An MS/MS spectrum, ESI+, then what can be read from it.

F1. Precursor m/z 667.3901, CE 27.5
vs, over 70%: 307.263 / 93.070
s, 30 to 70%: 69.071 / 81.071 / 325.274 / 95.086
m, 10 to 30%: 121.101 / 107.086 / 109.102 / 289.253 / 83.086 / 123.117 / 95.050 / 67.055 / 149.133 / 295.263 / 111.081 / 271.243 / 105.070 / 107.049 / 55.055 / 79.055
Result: Tentative composition C32H59O14+.
Peak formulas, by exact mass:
55.055 C4H7+
67.055 C5H7+
69.071 C5H9+
79.055 C6H7+
81.071 C6H9+
83.086 C6H11+
93.070 C7H9+
95.050 C6H7O+
95.086 C7H11+
105.070 C8H9+
107.049 C7H7O+
107.086 C8H11+
109.102 C8H13+
111.081 C7H11O+
121.101 C9H13+
123.117 C9H15+
149.133 C11H17+
271.243 C20H31+
289.253 C20H33O+
295.263 C19H35O2+
307.263 C20H35O2+
325.274 C20H37O3+

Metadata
Source given for the study: Bletilla striata
Acquired on: Q Exactive
Title: Reference metabolome of Bletilla striata, several tissues, redundant spectra removed
